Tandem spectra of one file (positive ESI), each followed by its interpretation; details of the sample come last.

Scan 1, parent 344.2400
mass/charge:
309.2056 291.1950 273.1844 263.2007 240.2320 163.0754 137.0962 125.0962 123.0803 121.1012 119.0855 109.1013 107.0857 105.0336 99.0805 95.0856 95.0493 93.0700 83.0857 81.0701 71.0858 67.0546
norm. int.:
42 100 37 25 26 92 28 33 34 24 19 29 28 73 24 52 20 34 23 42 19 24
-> Tentative composition C18H34NO5+. This scan alone may not settle the call. Estimated probability 0.73. It comes off at 3.3 min.
Peak assignments: 309.2056 = C18H29O4+ (H2O + NH3 lost); 291.1950 = C18H27O3+ (2 H2O + NH3 lost); 273.1844 = C18H25O2+ (H9NO3 lost); 263.2007 = C17H27O2+ (CH7NO3 lost); 240.2320 = C15H30NO+; 163.0754 = C10H11O2+; 137.0962 = C9H13O+; 125.0962 = C8H13O+; 123.0803 = C8H11O+; 121.1012 = C9H13+; 119.0855 = C9H11+; 109.1013 = C8H13+; 107.0857 = C8H11+; 105.0336 = C7H5O+; 99.0805 = C6H11O+; 95.0856 = C7H11+; 95.0493 = C6H7O+; 93.0700 = C7H9+; 83.0857 = C6H11+; 81.0701 = C6H9+; 71.0858 = C5H11+; 67.0546 = C5H7+

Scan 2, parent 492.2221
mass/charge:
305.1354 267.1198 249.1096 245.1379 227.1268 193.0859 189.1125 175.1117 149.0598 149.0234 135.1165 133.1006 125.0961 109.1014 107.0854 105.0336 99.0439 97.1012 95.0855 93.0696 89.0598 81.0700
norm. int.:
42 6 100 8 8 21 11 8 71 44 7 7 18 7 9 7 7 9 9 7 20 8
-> Ion C25H34NO9+, likely [M+NH4]+ of C25H30O9; structure open. This scan alone may not settle the call. Estimated probability 0.75. It comes off at 3.3 min.
Peak assignments: 245.1379 = C12H21O5+; 227.1268 = C12H19O4+; 193.0859 = C11H13O3+; 189.1125 = C9H17O4+; 175.1117 = C12H15O+; 149.0598 = C9H9O2+; 149.0234 = C8H5O3+; 135.1165 = C10H15+; 133.1006 = C10H13+; 125.0961 = C8H13O+; 109.1014 = C8H13+; 107.0854 = C8H11+; 105.0336 = C7H5O+; 99.0439 = C5H7O2+; 97.1012 = C7H13+; 95.0855 = C7H11+; 93.0696 = C7H9+; 89.0598 = C4H9O2+; 81.0700 = C6H9+

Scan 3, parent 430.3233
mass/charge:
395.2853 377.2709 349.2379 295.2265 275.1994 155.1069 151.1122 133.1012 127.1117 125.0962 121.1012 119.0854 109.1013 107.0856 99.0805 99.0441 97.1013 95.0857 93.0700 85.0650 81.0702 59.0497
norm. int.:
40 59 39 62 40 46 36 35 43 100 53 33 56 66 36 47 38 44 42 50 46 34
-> Mass differences fit H2O + NH3 to 395.2853. Small ions: 133.1012 C10H13+, 121.1012 C9H13+, 119.0854 C9H11+, 109.1013 C8H13+, 107.0856 C8H11+, 97.1013 C7H13+, 95.0857 C7H11+, 93.0700 C7H9+, 81.0702 C6H9+, 59.0497 C3H7O+. It comes off at 3.3 min.

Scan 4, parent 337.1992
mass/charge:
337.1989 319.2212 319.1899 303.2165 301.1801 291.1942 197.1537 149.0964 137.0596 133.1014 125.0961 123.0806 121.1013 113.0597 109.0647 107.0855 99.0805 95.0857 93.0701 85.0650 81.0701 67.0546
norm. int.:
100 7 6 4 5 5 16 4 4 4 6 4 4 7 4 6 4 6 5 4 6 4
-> The ion is C19H29O5+. This scan alone may not settle the call. Estimated probability 0.95. It comes off at 3.3 min.
Peak assignments: 337.1989 = C19H29O5+ precursor; 319.1899 = C19H27O4+ (H2O lost); 301.1801 = C19H25O3+ (2 H2O lost); 291.1942 = C18H27O3+ (CH2O2 lost); 197.1537 = C12H21O2+; 149.0964 = C10H13O+; 137.0596 = C8H9O2+; 133.1014 = C10H13+; 125.0961 = C8H13O+; 123.0806 = C8H11O+; 121.1013 = C9H13+; 113.0597 = C6H9O2+; 109.0647 = C7H9O+; 107.0855 = C8H11+; 99.0805 = C6H11O+; 95.0857 = C7H11+; 93.0701 = C7H9+; 85.0650 = C5H9O+; 81.0701 = C6H9+; 67.0546 = C5H7+

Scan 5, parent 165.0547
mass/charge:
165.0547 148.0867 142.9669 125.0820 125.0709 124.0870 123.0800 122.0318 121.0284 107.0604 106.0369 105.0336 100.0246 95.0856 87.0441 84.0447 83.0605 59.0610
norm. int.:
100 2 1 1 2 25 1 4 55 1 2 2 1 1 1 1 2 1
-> Tentative composition C9H9O3+. Estimated probability 0.67. It comes off at 3.3 min.
Peak assignments: 165.0547 = C9H9O3+ precursor; 121.0284 = C7H5O2+ (C2H4O lost); 105.0336 = C7H5O+ (C2H4O2 lost)

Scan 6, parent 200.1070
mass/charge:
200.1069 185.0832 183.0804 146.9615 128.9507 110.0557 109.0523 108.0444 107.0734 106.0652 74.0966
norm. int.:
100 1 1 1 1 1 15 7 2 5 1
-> Ion C13H14NO+, likely [M+H]+ of C13H13NO; structure open. Class: Benzene and substituted derivatives. Estimated probability 1.00. It comes off at 3.3 min.
Chance of each structure for C13H13NO [M+H]+: p-(p-Toluidino)phenol, Cc1ccc(Nc2ccc(O)cc2)cc1: 0.16; 4-(2-methylanilino)phenol, Cc1ccccc1Nc1ccc(O)cc1: 0.03; none of these: 0.81
Peak assignments: 200.1069 = C13H14NO+ precursor; 183.0804 = C13H11O+ (NH3 lost); 109.0523 = C6H7NO+•; 108.0444 = C6H6NO+ (C7H8 lost); 107.0734 = C7H9N+•; 106.0652 = C7H8N+ (C6H6O lost)

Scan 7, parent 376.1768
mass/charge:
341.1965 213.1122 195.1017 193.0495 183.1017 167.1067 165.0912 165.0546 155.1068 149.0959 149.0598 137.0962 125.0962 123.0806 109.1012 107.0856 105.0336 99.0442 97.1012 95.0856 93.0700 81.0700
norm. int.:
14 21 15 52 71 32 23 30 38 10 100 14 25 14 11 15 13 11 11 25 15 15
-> Tentative composition C20H26NO6+. This scan alone may not settle the call. Estimated probability 0.77. It comes off at 3.3 min.
Peak assignments: 213.1122 = C11H17O4+; 195.1017 = C11H15O3+; 193.0495 = C10H9O4+; 183.1017 = C10H15O3+; 167.1067 = C10H15O2+; 165.0912 = C10H13O2+; 165.0546 = C9H9O3+; 155.1068 = C9H15O2+; 149.0959 = C10H13O+; 149.0598 = C9H9O2+; 137.0962 = C9H13O+; 125.0962 = C8H13O+; 123.0806 = C8H11O+; 109.1012 = C8H13+; 107.0856 = C8H11+; 105.0336 = C7H5O+; 99.0442 = C5H7O2+; 97.1012 = C7H13+; 95.0856 = C7H11+; 93.0700 = C7H9+; 81.0700 = C6H9+

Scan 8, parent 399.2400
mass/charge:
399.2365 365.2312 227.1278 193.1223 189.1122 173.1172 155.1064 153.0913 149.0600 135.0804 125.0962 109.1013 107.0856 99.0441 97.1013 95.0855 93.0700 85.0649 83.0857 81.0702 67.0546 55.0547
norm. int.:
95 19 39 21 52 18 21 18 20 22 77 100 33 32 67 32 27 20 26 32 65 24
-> Tentative composition C21H35O7+. This scan alone may not settle the call. Estimated probability 0.75. It comes off at 3.3 min.
Peak assignments: 399.2365 = C21H35O7+ precursor; 227.1278 = C12H19O4+; 193.1223 = C12H17O2+; 189.1122 = C9H17O4+; 173.1172 = C9H17O3+; 155.1064 = C9H15O2+; 153.0913 = C9H13O2+; 149.0600 = C9H9O2+; 135.0804 = C9H11O+; 125.0962 = C8H13O+; 109.1013 = C8H13+; 107.0856 = C8H11+; 99.0441 = C5H7O2+; 97.1013 = C7H13+; 95.0855 = C7H11+; 93.0700 = C7H9+; 85.0649 = C5H9O+; 83.0857 = C6H11+; 81.0702 = C6H9+; 67.0546 = C5H7+; 55.0547 = C4H7+

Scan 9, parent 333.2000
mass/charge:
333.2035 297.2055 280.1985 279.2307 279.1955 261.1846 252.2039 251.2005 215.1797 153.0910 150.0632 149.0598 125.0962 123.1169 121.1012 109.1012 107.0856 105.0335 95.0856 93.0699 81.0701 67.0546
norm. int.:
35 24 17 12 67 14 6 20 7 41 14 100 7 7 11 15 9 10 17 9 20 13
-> Small ions: 123.1169 C9H15+, 121.1012 C9H13+, 109.1012 C8H13+, 107.0856 C8H11+, 95.0856 C7H11+, 93.0699 C7H9+, 81.0701 C6H9+, 67.0546 C5H7+. It comes off at 3.3 min.

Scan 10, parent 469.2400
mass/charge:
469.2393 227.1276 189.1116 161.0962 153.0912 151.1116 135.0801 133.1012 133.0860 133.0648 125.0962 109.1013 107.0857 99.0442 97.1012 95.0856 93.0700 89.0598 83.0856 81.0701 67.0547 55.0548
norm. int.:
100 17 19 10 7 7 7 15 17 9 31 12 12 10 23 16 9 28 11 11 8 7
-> Ion C22H38NaO9+, likely [M+Na]+ of C22H38O9; structure open. This scan alone may not settle the call. Estimated probability 0.86. It comes off at 3.2 min.
Peak assignments: 469.2393 = C22H38NaO9+ precursor; 227.1276 = C12H19O4+; 189.1116 = C9H17O4+; 161.0962 = C11H13O+; 153.0912 = C9H13O2+; 151.1116 = C10H15O+; 135.0801 = C9H11O+; 133.1012 = C10H13+; 133.0860 = C6H13O3+; 133.0648 = C9H9O+; 125.0962 = C8H13O+; 109.1013 = C8H13+; 107.0857 = C8H11+; 99.0442 = C5H7O2+; 97.1012 = C7H13+; 95.0856 = C7H11+; 93.0700 = C7H9+; 89.0598 = C4H9O2+; 83.0856 = C6H11+; 81.0701 = C6H9+; 67.0547 = C5H7+; 55.0548 = C4H7+

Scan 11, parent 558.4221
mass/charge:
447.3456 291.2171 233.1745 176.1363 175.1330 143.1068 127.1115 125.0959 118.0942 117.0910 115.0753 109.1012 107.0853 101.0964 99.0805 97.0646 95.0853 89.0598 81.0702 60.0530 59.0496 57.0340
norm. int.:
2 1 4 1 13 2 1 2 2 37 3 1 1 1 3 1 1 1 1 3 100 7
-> Likely PPG (9), CC(O)COC(C)COC(C)COC(C)COC(C)COC(C)COC(C)COC(C)COC(C)CO (C27H56O10, [M+NH4]+). Class: Organooxygen compounds. Estimated probability 0.90. It comes off at 3.3 min.
Chance of each structure for C27H56O10 [M+NH4]+: PPG (9), CC(O)COC(C)COC(C)COC(C)COC(C)COC(C)COC(C)COC(C)COC(C)CO: 0.90; none of these: 0.10
Peak assignments: 233.1745 = C12H25O4+; 175.1330 = C9H19O3+; 117.0910 = C6H13O2+; 59.0496 = C3H7O+; 57.0340 = C3H5O+

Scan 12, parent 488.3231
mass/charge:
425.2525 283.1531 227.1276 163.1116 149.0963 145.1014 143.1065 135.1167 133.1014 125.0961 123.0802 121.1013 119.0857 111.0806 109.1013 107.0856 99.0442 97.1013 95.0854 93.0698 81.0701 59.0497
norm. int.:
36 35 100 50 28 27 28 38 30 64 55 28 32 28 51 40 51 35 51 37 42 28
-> Tentative composition C25H46NO8+. Estimated probability 0.51. It comes off at 3.3 min.
Peak assignments: 425.2525 = C23H37O7+ (C2H9NO lost); 283.1531 = C15H23O5+; 227.1276 = C12H19O4+; 163.1116 = C11H15O+; 149.0963 = C10H13O+; 145.1014 = C11H13+; 143.1065 = C8H15O2+; 135.1167 = C10H15+; 133.1014 = C10H13+; 125.0961 = C8H13O+; 123.0802 = C8H11O+; 121.1013 = C9H13+; 119.0857 = C9H11+; 111.0806 = C7H11O+; 109.1013 = C8H13+; 107.0856 = C8H11+; 99.0442 = C5H7O2+; 97.1013 = C7H13+; 95.0854 = C7H11+; 93.0698 = C7H9+; 81.0701 = C6H9+; 59.0497 = C3H7O+

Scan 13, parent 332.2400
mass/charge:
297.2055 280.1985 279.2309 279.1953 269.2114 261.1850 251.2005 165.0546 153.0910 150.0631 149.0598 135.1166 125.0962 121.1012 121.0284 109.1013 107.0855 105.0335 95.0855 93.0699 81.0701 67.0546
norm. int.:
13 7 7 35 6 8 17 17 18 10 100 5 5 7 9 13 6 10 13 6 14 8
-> [M+NH4]+ of C17H30O5; a weak lead is 5-oxoheptadecanedioic acid, O=C(O)CCCCCCCCCCCC(=O)CCCC(=O)O or something close to it. Class: Fatty Acyls. Estimated probability 0.51. It comes off at 3.3 min.
Chance of each structure for C17H30O5 [M+NH4]+: 9-oxoheptadecanedioic acid, O=C(O)CCCCCCCC(=O)CCCCCCCC(=O)O: 0.30; 5-oxoheptadecanedioic acid, O=C(O)CCCCCCCCCCCC(=O)CCCC(=O)O: 0.04; 6-oxoheptadecanedioic acid, O=C(O)CCCCCCCCCCC(=O)CCCCC(=O)O: 0.03; none of these: 0.63
Peak assignments: 297.2055 = C17H29O4+ (H2O + NH3 lost); 279.1953 = C17H27O3+ (2 H2O + NH3 lost); 269.2114 = C16H29O3+ (CH5NO2 lost); 261.1850 = C17H25O2+ (H9NO3 lost); 251.2005 = C16H27O2+ (CH7NO3 lost); 165.0546 = C9H9O3+; 153.0910 = C9H13O2+; 149.0598 = C9H9O2+; 135.1166 = C10H15+; 125.0962 = C8H13O+; 121.1012 = C9H13+; 121.0284 = C7H5O2+; 109.1013 = C8H13+; 107.0855 = C8H11+; 105.0335 = C7H5O+; 95.0855 = C7H11+; 93.0699 = C7H9+; 81.0701 = C6H9+; 67.0546 = C5H7+

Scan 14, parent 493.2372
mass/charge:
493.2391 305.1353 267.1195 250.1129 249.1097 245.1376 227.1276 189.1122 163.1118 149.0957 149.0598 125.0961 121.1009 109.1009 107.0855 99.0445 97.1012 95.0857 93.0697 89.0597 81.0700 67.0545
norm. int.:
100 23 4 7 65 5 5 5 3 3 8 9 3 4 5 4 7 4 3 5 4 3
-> Ion C24H38NaO9+, likely [M+Na]+ of C24H38O9; structure open. Estimated probability 0.85. It comes off at 3.3 min.
Peak assignments: 493.2391 = C24H38NaO9+ precursor; 305.1353 = C15H22NaO5+; 267.1195 = C12H20NaO5+; 249.1097 = C12H18NaO4+; 227.1276 = C12H19O4+; 189.1122 = C9H17O4+; 163.1118 = C11H15O+; 149.0957 = C10H13O+; 149.0598 = C9H9O2+; 125.0961 = C8H13O+; 121.1009 = C9H13+; 109.1009 = C8H13+; 107.0855 = C8H11+; 99.0445 = C5H7O2+; 97.1012 = C7H13+; 95.0857 = C7H11+; 93.0697 = C7H9+; 89.0597 = C4H9O2+; 81.0700 = C6H9+; 67.0545 = C5H7+

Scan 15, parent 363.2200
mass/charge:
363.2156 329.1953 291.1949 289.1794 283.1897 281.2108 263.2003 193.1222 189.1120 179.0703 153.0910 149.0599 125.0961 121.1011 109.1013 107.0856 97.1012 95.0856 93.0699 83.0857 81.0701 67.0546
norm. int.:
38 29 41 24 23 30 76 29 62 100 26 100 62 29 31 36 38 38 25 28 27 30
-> Ion C21H31O5+, likely [M+H]+ of C21H30O5; structure open. Estimated probability 0.89. It comes off at 3.2 min.
Peak assignments: 363.2156 = C21H31O5+ precursor; 291.1949 = C18H27O3+ (C3H4O2 lost); 289.1794 = C18H25O3+ (C3H6O2 lost); 283.1897 = C16H27O4+ (C5H4O lost); 281.2108 = C17H29O3+ (C4H2O2 lost); 263.2003 = C17H27O2+; 193.1222 = C12H17O2+; 189.1120 = C9H17O4+; 179.0703 = C10H11O3+; 153.0910 = C9H13O2+; 149.0599 = C9H9O2+; 125.0961 = C8H13O+; 121.1011 = C9H13+; 109.1013 = C8H13+; 107.0856 = C8H11+; 97.1012 = C7H13+; 95.0856 = C7H11+; 93.0699 = C7H9+; 83.0857 = C6H11+; 81.0701 = C6H9+; 67.0546 = C5H7+

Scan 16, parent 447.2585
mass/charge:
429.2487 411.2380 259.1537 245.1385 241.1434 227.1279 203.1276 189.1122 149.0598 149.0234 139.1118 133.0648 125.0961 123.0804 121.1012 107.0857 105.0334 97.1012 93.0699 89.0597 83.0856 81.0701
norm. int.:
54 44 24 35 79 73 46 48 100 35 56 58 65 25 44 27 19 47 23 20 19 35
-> Tentative composition C22H39O9+. It comes off at 3.3 min.
Peak assignments: 429.2487 = C22H37O8+ (H2O lost); 411.2380 = C22H35O7+ (2 H2O lost); 259.1537 = C13H23O5+; 245.1385 = C12H21O5+; 241.1434 = C13H21O4+; 227.1279 = C12H19O4+; 203.1276 = C10H19O4+; 189.1122 = C9H17O4+; 149.0598 = C9H9O2+; 149.0234 = C8H5O3+; 139.1118 = C9H15O+; 133.0648 = C9H9O+; 125.0961 = C8H13O+; 123.0804 = C8H11O+; 121.1012 = C9H13+; 107.0857 = C8H11+; 105.0334 = C7H5O+; 97.1012 = C7H13+; 93.0699 = C7H9+; 89.0597 = C4H9O2+; 83.0856 = C6H11+; 81.0701 = C6H9+

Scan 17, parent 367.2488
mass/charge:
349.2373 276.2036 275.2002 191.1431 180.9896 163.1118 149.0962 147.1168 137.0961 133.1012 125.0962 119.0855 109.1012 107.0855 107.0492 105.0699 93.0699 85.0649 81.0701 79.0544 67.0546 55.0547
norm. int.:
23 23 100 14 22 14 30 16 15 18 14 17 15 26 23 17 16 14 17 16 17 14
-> Tentatively the lipid MG 18:4;O (C21H34O5, [M+H]+). Estimated probability 0.68. It comes off at 3.2 min.
Peak assignments: 349.2373 = C21H33O4+ (H2O lost); 275.2002 = C18H27O2+ (C3H8O3 lost); 191.1431 = C13H19O+; 163.1118 = C11H15O+; 149.0962 = C10H13O+; 147.1168 = C11H15+; 137.0961 = C9H13O+; 133.1012 = C10H13+; 125.0962 = C8H13O+; 119.0855 = C9H11+; 109.1012 = C8H13+; 107.0855 = C8H11+; 107.0492 = C7H7O+; 105.0699 = C8H9+; 93.0699 = C7H9+; 85.0649 = C5H9O+; 81.0701 = C6H9+; 79.0544 = C6H7+; 67.0546 = C5H7+; 55.0547 = C4H7+

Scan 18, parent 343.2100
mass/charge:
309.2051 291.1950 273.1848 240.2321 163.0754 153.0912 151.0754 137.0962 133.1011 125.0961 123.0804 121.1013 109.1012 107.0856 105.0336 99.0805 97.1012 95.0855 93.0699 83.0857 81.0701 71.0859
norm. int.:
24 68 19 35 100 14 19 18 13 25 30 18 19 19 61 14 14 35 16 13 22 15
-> Ion C18H31O6+, likely [M+H]+ of C18H30O6; structure open. This scan alone may not settle the call. Estimated probability 0.76. It comes off at 3.3 min.
Peak assignments: 163.0754 = C10H11O2+; 153.0912 = C9H13O2+; 151.0754 = C9H11O2+; 137.0962 = C9H13O+; 133.1011 = C10H13+; 125.0961 = C8H13O+; 123.0804 = C8H11O+; 121.1013 = C9H13+; 109.1012 = C8H13+; 107.0856 = C8H11+; 105.0336 = C7H5O+; 99.0805 = C6H11O+; 97.1012 = C7H13+; 95.0855 = C7H11+; 93.0699 = C7H9+; 83.0857 = C6H11+; 81.0701 = C6H9+; 71.0859 = C5H11+

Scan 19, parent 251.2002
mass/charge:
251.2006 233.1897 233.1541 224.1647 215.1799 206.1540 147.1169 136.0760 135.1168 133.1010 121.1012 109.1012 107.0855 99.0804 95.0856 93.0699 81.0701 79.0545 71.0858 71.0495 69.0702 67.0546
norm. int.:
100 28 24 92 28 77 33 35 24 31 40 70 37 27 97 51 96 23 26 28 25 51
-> Ion C16H27O2+, likely [M+H]+ of C16H26O2; structure open. Estimated probability 0.74. It comes off at 3.3 min.
Peak assignments: 251.2006 = C16H27O2+ precursor; 233.1897 = C16H25O+ (H2O lost); 215.1799 = C16H23+ (2 H2O lost); 147.1169 = C11H15+; 135.1168 = C10H15+; 133.1010 = C10H13+; 121.1012 = C9H13+; 109.1012 = C8H13+; 107.0855 = C8H11+; 99.0804 = C6H11O+; 95.0856 = C7H11+; 93.0699 = C7H9+; 81.0701 = C6H9+; 79.0545 = C6H7+; 71.0858 = C5H11+; 71.0495 = C4H7O+; 69.0702 = C5H9+; 67.0546 = C5H7+

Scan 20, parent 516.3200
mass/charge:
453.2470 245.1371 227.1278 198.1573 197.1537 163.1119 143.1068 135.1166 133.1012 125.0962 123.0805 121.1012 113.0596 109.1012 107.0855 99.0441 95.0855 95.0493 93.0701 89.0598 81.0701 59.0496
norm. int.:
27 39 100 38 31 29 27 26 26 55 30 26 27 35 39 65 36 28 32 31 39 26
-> Tentative composition C26H46NO9+. Estimated probability 0.51. It comes off at 3.3 min.
Chance of each structure for C26H42O9 [M+NH4]+: Pseudomonic acid D, CC(=CC(=O)OCCCCC=CCCC(=O)O)CC1OCC(CC2OC2C(C)C(C)O)C(O)C1O: 0.43; none of these: 0.57
Peak assignments: 453.2470 = C24H37O8+ (C2H9NO lost); 245.1371 = C12H21O5+; 227.1278 = C12H19O4+; 197.1537 = C12H21O2+; 163.1119 = C11H15O+; 143.1068 = C8H15O2+; 135.1166 = C10H15+; 133.1012 = C10H13+; 125.0962 = C8H13O+; 123.0805 = C8H11O+; 121.1012 = C9H13+; 113.0596 = C6H9O2+; 109.1012 = C8H13+; 107.0855 = C8H11+; 99.0441 = C5H7O2+; 95.0855 = C7H11+; 95.0493 = C6H7O+; 93.0701 = C7H9+; 89.0598 = C4H9O2+; 81.0701 = C6H9+; 59.0496 = C3H7O+

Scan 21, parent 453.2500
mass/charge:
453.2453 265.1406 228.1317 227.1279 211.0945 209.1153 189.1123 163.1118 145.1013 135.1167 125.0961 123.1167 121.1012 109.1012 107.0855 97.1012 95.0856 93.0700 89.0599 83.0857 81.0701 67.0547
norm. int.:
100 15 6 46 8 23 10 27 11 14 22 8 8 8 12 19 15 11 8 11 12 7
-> Tentative composition C24H37O8+. Another ion of the same compound would help confirm this. Estimated probability 0.62. It comes off at 3.3 min.
Peak assignments: 453.2453 = C24H37O8+ precursor; 227.1279 = C12H19O4+; 189.1123 = C9H17O4+; 163.1118 = C11H15O+; 145.1013 = C11H13+; 135.1167 = C10H15+; 125.0961 = C8H13O+; 123.1167 = C9H15+; 121.1012 = C9H13+; 109.1012 = C8H13+; 107.0855 = C8H11+; 97.1012 = C7H13+; 95.0856 = C7H11+; 93.0700 = C7H9+; 89.0599 = C4H9O2+; 83.0857 = C6H11+; 81.0701 = C6H9+; 67.0547 = C5H7+

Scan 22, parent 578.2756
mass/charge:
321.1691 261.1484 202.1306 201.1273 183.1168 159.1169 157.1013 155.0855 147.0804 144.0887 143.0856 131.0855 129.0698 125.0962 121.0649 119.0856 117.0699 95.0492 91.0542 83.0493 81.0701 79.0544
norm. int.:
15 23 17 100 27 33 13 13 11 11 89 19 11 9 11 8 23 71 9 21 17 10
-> Ion C26H44NO13+, likely [M+NH4]+ of C26H40O13; structure open. This scan alone may not settle the call. Estimated probability 0.73. It comes off at 3.2 min.
Peak assignments: 321.1691 = C18H25O5+; 261.1484 = C16H21O3+; 201.1273 = C14H17O+; 183.1168 = C14H15+; 159.1169 = C12H15+; 157.1013 = C12H13+; 155.0855 = C12H11+; 147.0804 = C10H11O+; 143.0856 = C11H11+; 131.0855 = C10H11+; 129.0698 = C10H9+; 125.0962 = C8H13O+; 121.0649 = C8H9O+; 119.0856 = C9H11+; 117.0699 = C9H9+; 95.0492 = C6H7O+; 91.0542 = C7H7+; 83.0493 = C5H7O+; 81.0701 = C6H9+; 79.0544 = C6H7+

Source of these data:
Organism or sample type: Homo sapiens
Acquired on: Q Exactive
This injection: extract: ethanol-water (9:1); material: oral cavity swab; time: day 3; method: C18 reverse phase, positive ESI, Q Exactive
Keywords: SEED, untargeted metabolomics, fecal
